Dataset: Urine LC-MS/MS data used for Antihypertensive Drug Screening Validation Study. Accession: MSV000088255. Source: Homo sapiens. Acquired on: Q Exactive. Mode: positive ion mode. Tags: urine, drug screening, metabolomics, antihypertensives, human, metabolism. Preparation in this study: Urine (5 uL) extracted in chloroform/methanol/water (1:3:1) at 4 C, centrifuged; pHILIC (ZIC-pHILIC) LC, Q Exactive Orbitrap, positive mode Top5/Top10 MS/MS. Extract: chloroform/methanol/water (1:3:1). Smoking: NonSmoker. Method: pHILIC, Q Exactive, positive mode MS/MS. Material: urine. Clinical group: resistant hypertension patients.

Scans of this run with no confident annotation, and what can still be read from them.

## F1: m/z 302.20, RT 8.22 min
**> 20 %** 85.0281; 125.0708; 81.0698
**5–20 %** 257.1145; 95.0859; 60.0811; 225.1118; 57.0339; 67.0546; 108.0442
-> Small ions: 125.0708 C6H9N2O+, 95.0859 C7H11+, 85.0281 C4H5O2+, 81.0698 C6H9+, 67.0546 C5H7+, 60.0811 C3H10N+, 57.0339 C3H5O+. Often a marker: 85.0281 (the acylcarnitine marker); isomers are possible. No confident formula. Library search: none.

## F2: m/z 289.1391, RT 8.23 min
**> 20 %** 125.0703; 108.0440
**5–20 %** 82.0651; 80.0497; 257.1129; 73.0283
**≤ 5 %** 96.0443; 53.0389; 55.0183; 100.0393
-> Small ions: 108.0440 C6H6NO+, 82.0651 C5H8N+, 80.0497 C5H6N+, 73.0283 C3H5O2+. No confident formula. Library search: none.

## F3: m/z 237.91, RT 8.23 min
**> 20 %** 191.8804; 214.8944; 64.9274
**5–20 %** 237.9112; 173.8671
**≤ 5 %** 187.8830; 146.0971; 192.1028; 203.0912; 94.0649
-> Likely inorganic or metal-containing ion.

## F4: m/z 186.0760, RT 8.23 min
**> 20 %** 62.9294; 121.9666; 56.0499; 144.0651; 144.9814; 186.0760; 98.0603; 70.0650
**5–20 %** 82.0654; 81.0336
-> Small ions: 144.0651 C6H10NO3+, 98.0603 C5H8NO+, 82.0654 C5H8N+, 81.0336 C5H5O+, 70.0650 C4H8N+, 56.0499 C3H6N+. Often a marker: 70.0650 (proline immonium); isomers are possible. No confident formula. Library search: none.

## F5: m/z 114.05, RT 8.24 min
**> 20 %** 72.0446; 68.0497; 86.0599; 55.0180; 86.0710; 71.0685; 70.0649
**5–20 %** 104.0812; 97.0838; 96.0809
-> No confident formula. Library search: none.

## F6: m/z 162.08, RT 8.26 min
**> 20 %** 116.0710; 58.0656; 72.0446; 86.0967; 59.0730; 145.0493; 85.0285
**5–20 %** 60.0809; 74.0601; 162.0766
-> Small ions: 86.0967 C5H12N+, 60.0809 C3H10N+, 58.0656 C3H8N+. Often a marker: 86.0967 (leucine or isoleucine immonium); isomers are possible. No confident formula. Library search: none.

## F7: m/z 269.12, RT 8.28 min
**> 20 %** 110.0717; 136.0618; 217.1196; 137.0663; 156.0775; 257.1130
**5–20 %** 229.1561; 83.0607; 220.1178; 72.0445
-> Small ions: 110.0717 C5H8N3+. Often a marker: 110.0717 (histidine immonium); isomers are possible. No confident formula. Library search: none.

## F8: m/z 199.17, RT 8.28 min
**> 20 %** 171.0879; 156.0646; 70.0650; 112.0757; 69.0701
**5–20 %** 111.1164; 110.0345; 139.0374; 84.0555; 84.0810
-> Small ions: 111.1164 C8H15+, 69.0701 C5H9+. No confident formula. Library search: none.

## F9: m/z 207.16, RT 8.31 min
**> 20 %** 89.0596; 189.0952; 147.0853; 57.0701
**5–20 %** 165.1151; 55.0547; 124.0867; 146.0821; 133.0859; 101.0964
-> Small ions: 133.0859 C6H13O3+, 124.0867 C6H10N3+, 101.0964 C6H13O+, 89.0596 C4H9O2+, 57.0701 C4H9+. Often a marker: 89.0596 (polyethylene glycol unit); isomers are possible. No confident formula. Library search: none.

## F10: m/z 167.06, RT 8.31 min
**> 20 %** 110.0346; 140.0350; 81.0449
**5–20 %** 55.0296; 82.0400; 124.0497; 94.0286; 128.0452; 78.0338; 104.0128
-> No confident formula. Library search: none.

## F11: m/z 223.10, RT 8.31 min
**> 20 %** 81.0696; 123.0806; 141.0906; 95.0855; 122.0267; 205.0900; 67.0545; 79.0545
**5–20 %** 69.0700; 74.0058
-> Small ions: 95.0855 C7H11+, 81.0696 C6H9+, 79.0545 C6H7+, 69.0700 C5H9+, 67.0545 C5H7+. No confident formula. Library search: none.

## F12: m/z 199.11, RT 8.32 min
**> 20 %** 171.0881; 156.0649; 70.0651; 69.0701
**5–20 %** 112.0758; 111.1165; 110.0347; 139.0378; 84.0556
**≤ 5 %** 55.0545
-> Small ions: 111.1165 C8H15+, 69.0701 C5H9+. No confident formula. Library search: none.

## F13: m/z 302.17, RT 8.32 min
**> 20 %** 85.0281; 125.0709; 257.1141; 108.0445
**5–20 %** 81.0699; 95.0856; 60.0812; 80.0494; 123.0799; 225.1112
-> Small ions: 125.0709 C6H9N2O+, 123.0799 C8H11O+, 108.0445 C6H6NO+, 95.0856 C7H11+, 85.0281 C4H5O2+, 81.0699 C6H9+, 80.0494 C5H6N+, 60.0812 C3H10N+. Often a marker: 85.0281 (the acylcarnitine marker); isomers are possible. No confident formula. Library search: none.

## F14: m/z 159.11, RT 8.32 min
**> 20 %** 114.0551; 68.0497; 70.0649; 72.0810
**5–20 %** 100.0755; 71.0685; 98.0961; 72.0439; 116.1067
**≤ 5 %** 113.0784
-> No confident formula. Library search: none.

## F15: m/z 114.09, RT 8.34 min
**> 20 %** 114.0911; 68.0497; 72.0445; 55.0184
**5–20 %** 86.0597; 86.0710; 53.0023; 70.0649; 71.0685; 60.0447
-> Small ions: 86.0710 C3H8N3+, 86.0597 C4H8NO+, 72.0445 C3H6NO+, 70.0649 C4H8N+, 68.0497 C4H6N+, 60.0447 C2H6NO+. No confident formula. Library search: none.
